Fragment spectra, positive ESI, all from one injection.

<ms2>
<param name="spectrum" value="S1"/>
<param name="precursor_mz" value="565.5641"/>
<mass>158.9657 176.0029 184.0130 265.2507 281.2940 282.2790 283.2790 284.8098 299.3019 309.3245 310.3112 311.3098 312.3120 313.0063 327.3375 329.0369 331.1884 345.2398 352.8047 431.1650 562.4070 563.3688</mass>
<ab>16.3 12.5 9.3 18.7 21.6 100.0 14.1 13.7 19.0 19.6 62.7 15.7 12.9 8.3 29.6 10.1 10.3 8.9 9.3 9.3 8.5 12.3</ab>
<annotation>"" "" "" "C18H33O+" "C18H37N2+" "C18H36NO+" "" "" "" "C20H41N2+" "C20H40NO+" "" "" "" "C20H43N2O+" "" "" "" "" "" "" ""</annotation>
</ms2>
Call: Tentative composition C36H73N2O2+. Another ion of the same compound would help confirm this. Confidence 0.70. Eluted at 14.0 min.

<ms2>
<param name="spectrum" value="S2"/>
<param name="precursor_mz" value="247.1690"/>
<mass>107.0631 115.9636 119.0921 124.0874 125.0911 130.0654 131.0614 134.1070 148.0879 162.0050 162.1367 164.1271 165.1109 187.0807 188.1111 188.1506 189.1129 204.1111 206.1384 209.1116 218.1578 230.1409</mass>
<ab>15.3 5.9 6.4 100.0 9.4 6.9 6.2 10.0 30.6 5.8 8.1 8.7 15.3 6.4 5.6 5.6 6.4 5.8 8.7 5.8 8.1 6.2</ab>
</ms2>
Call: Tentative composition C16H23O2+. Confidence 0.81. Eluted at 14.5 min.

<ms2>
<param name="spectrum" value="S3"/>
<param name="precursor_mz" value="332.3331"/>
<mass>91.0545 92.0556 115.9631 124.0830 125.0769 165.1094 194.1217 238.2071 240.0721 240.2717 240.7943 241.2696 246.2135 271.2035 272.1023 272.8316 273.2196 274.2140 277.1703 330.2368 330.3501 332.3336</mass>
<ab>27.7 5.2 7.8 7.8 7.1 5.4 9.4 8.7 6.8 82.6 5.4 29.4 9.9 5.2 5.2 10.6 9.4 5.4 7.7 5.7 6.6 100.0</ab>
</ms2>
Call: Tentative composition C23H42N+. This scan alone may not settle the call. Eluted at 15.3 min.

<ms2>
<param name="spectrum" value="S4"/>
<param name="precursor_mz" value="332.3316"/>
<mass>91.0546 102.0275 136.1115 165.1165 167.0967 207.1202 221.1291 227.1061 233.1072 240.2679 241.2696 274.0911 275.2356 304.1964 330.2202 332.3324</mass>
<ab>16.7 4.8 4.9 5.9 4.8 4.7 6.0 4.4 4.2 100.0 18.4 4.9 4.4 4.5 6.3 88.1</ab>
<annotation>"C7H7+" "" "C9H14N+ (C14H28 lost)" "" "" "" "" "" "" "C16H34N+ (C7H8 lost)" "" "" "" "" "" "precursor"</annotation>
</ms2>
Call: Likely Benzyl-dimethyl-tetradecylammonium, CCCCCCCCCCCCCC[N+](C)(C)Cc1ccccc1 or a close isomer (C23H42N, [M]+). This scan alone may not settle the call. Confidence 0.73. Eluted at 15.9 min.
Chance of each structure for C23H42N [M]+: Benzyl-dimethyl-tetradecylammonium, CCCCCCCCCCCCCC[N+](C)(C)Cc1ccccc1, p=0.73; other, p=0.27

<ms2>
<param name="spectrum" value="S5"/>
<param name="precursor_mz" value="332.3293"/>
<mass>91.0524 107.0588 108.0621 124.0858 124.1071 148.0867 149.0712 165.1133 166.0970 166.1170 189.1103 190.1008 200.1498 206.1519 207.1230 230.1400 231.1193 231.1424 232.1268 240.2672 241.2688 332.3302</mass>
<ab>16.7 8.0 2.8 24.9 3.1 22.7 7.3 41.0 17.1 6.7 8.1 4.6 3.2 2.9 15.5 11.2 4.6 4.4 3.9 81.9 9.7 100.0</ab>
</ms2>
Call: Tentatively Benzyl-dimethyl-tetradecylammonium, CCCCCCCCCCCCCC[N+](C)(C)Cc1ccccc1 or a related isomer (C23H42N, [M]+). Eluted at 16.4 min.

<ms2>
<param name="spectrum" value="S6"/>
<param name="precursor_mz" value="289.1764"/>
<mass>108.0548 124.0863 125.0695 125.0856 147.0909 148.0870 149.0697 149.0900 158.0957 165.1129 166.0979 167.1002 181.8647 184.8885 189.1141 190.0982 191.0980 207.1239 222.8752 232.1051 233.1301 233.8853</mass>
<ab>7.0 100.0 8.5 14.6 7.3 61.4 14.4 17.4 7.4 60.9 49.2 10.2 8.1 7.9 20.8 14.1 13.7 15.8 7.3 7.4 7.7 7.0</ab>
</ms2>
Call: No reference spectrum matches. No confident formula. Eluted at 16.5 min.

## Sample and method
Sample origin: Homo sapiens
Mass spectrometer: maXis
Preparation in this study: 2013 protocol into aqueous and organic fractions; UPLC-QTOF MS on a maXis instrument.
Method: organic extract, maXis
Material: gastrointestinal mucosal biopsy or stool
Project: Human dataset
